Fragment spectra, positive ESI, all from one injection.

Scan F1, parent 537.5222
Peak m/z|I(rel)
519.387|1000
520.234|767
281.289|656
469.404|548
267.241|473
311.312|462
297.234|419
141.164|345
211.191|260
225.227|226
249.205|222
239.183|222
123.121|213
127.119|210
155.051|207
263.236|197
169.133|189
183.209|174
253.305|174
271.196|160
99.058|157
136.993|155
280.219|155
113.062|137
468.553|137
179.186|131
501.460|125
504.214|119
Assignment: By mass alone: 169.133 C9H17N2O+, 141.164 C10H21+. Observed at 29.4 min.

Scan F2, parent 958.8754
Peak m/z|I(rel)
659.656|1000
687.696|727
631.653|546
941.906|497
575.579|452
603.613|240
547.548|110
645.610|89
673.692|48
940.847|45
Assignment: Ion formula probably C61H116NO6+. Observed at 29.4 min.

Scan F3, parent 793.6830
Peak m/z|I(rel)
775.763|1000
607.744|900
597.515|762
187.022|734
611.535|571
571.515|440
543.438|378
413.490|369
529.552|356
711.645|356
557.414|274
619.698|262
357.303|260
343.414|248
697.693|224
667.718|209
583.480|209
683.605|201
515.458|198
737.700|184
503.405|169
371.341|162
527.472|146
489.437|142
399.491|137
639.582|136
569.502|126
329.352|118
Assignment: Ion formula C56H89O2+; adduct and structure open. A better scan would help confirm this. Some main peaks are unassigned, so the spectrum may be mixed. Observed at 29.5 min.

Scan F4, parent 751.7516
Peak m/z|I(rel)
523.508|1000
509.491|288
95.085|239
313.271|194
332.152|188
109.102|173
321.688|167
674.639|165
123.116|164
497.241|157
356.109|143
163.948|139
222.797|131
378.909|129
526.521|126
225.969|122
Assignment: Ion formula probably C49H99O4+. Observed at 29.5 min.
Peak assignments: 95.085 C7H11+ | 109.102 C8H13+ | 123.116 C9H15+ | 509.491 C33H65O3+ | 523.508 C34H67O3+

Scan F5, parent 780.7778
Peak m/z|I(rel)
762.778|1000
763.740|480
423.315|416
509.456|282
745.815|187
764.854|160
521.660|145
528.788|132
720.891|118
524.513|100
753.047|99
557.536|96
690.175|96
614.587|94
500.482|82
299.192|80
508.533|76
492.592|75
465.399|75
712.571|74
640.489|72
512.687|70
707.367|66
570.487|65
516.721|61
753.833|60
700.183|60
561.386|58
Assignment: Ion formula probably C50H102NO4+. Observed at 29.5 min.

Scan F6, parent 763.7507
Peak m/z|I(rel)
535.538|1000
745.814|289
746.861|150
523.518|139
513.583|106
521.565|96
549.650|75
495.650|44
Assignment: Ion formula probably C50H99O4+. A better scan would help confirm this. Some main peaks are unassigned, so the spectrum may be mixed. Observed at 29.5 min.

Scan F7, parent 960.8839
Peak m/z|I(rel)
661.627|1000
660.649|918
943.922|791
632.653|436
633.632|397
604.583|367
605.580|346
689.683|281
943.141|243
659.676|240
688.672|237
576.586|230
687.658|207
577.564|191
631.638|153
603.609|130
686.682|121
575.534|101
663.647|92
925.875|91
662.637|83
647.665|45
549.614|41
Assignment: Ion formula probably C61H116NO6+. The selected precursor is its M+2 isotope peak. Observed at 29.6 min.

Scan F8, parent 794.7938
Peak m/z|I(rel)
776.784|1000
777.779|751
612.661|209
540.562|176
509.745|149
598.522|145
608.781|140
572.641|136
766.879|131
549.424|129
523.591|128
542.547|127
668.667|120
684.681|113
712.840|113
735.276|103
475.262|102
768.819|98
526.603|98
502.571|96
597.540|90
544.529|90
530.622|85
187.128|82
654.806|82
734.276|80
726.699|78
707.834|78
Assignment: Tentatively the lipid Cer 51:0;O3 (C51H103NO4, [M+H]+). Observed at 29.6 min.

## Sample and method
Source given for the study: soil microbial community
Mass spectrometer: LTQ Orbitrap Velos Pro
Study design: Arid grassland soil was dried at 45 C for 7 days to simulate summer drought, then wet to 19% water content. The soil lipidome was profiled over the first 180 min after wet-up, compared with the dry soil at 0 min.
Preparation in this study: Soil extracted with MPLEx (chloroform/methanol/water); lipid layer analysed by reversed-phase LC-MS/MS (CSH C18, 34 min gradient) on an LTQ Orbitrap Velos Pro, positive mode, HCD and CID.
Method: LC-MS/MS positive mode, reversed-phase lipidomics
Material: arid grassland soil
Time: 0 min after wet-up
Treatment: dry soil, no rewetting
Study: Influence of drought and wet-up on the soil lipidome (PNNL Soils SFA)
